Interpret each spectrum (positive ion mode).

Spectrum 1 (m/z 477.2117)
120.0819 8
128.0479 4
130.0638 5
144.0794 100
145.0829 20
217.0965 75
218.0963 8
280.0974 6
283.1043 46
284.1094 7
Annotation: Ion formula probably C26H29N4O5+. Eluted at 94 s.
Peaks: 280.0974 = C17H14NO3+ | 218.0963 = C16H12N+ | 217.0965 = C12H13N2O2+ | 144.0794 = C10H10N+ | 130.0638 = C9H8N+ | 120.0819 = C8H10N+

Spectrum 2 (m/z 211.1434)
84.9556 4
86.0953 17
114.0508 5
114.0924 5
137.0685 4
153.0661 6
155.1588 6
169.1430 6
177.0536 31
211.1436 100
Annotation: The ion is C11H19N2O2+. This scan alone may not settle the call. Eluted at 96 s.

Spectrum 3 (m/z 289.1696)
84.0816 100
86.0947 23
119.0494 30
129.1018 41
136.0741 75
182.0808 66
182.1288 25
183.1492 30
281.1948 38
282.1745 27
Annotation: Fragments with one fitting formula: 86.0947 C5H12N+, 84.0816 C5H10N+. Commonly read as 86.0947 (leucine or isoleucine immonium), 84.0816 (lysine or pipecolate immonium), though other structures fit. Eluted at 102 s.

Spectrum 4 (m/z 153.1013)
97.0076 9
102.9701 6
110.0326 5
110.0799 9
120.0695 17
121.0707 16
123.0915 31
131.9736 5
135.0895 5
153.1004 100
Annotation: C8H13N2O+; most likely C8H12N2O as [M+H]+. No structure assigned. Eluted at 106 s.

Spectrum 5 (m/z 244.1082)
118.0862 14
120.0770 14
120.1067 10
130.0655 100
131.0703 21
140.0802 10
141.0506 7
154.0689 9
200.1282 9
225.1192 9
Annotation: Ion formula probably C13H14N3O2+. Eluted at 108 s.
Peaks: 140.0802 = C6H10N3O+ | 130.0655 = C9H8N+

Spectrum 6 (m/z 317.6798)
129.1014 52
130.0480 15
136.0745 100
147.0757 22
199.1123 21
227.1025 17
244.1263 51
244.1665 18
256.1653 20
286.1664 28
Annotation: Unassigned. Eluted at 109 s.

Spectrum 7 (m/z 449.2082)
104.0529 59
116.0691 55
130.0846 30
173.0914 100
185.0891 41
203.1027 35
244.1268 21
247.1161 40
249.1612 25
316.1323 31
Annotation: C18H33N4O7S+; most likely C18H32N4O7S as [M+H]+. No structure assigned. This scan alone may not settle the call. Eluted at 111 s.
Possible structures for C18H32N4O7S [M+H]+ (probability): CSCCC(NC(=O)C(NC(=O)C(N)C(C)O)C(C)O)C(=O)N1CCCC1C(=O)O, p=0.21 | not listed, p=0.79
Peaks: 316.1323 = C13H22N3O4S+ | 244.1268 = C10H18N3O4+ | 203.1027 = C8H15N2O4+ | 173.0914 = C7H13N2O3+ | 104.0529 = C4H10NS+

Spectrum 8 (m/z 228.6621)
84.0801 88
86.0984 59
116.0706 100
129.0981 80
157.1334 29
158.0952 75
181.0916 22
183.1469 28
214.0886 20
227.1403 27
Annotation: Unassigned. Eluted at 112 s.

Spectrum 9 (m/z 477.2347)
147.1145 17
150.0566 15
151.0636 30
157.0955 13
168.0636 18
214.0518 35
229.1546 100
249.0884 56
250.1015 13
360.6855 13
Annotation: C20H37N4O7S+; most likely C20H36N4O7S as [M+H]+. No structure assigned. Likely class: Polypeptides. This scan alone may not settle the call. Eluted at 114 s.
Possible structures for C20H36N4O7S [M+H]+ (probability): CCC(C)C(NC(=O)C1CCCN1C(=O)C(CCS(C)=O)NC(=O)C(N)C(C)O)C(=O)O (in silico), p=0.07 | CC(C)CC(NC(=O)C1CCCN1C(=O)C(CCS(C)=O)NC(=O)C(N)C(C)O)C(=O)O (in silico), p=0.03 | not listed, p=0.90
Peaks: 229.1546 = C11H21N2O3+ | 214.0518 = C9H12NO3S+ | 157.0955 = C7H13N2O2+

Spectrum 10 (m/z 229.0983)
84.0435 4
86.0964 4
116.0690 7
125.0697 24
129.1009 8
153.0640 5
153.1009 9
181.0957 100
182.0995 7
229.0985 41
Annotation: Tentatively cyclo(methionylpropyl), CSCCC1NC(=O)C2CCCN2C1=O or a related isomer (C10H16N2O2S, [M+H]+). Eluted at 115 s.
Possible structures for C10H16N2O2S [M+H]+ (probability): cyclo(methionylpropyl), CSCCC1NC(=O)C2CCCN2C1=O, p=0.58 | not listed, p=0.42
Peaks: 229.0985 = C10H17N2O2S+ precursor | 181.0957 = C9H13N2O2+ (CH4S lost) | 153.1009 = C8H13N2O+ (C2H4OS lost) | 153.0640 = C7H9N2O2+ (C3H8S lost) | 129.1009 = C6H13N2O+ (C4H4OS lost) | 125.0697 = C6H9N2O+ | 116.0690 = C5H10NO2+ | 86.0964 = C5H12N+

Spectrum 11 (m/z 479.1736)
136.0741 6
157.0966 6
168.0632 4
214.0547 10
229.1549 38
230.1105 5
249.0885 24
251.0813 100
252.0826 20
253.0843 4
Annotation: Tentatively cyclo(methionylpropyl), CSCCC1NC(=O)C2CCCN2C1=O or a related isomer (C10H16N2O2S, [2M+Na]+). Another ion of the same compound would help confirm this. Eluted at 115 s.
Peaks: 230.1105 = C7H17N3NaO4+ | 157.0966 = C7H13N2O2+

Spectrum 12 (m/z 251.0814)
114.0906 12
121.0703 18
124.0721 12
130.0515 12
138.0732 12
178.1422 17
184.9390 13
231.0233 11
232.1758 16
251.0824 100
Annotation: The ion is C10H16N2NaO2S+. Another ion of the same compound would help confirm this. Eluted at 117 s.

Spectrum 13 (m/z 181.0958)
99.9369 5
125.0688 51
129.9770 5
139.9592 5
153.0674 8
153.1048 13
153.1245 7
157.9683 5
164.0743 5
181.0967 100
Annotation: The ion is C9H13N2O2+. This scan alone may not settle the call. Eluted at 120 s.

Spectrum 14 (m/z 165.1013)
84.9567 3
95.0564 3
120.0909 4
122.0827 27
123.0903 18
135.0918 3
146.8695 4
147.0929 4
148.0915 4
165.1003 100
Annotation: C9H13N2O+; most likely C9H12N2O as [M+H]+. No structure assigned. Likely class: Diazines. This scan alone may not settle the call. Eluted at 123 s.
Peaks: 165.1003 = C9H13N2O+ precursor | 147.0929 = C9H11N2+ (H2O lost) | 135.0918 = C8H11N2+ (CH2O lost) | 123.0903 = C7H11N2+ (C2H2O lost)

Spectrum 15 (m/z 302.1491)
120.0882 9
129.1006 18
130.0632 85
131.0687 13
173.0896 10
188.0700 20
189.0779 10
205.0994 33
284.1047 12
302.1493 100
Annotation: C16H20N3O3+; most likely C16H19N3O3 as [M+H]+. No structure assigned. This scan alone may not settle the call. Eluted at 123 s.
Possible structures for C16H19N3O3 [M+H]+ (probability): prolyltryptophan, O=C(O)C(Cc1c[nH]c2ccccc12)NC(=O)C1CCCN1, p=0.23 | not listed, p=0.77
Peaks: 302.1493 = C16H20N3O3+ precursor | 188.0700 = C11H10NO2+ | 130.0632 = C9H8N+ | 129.1006 = C6H13N2O+

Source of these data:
Study organism: Escherichia coli
Acquired on: maXis 4G
Material: culture supernatant
Extract: solid-phase extraction, methanol eluate
Medium: tryptic soy broth
Study: AMG Bloom Attack
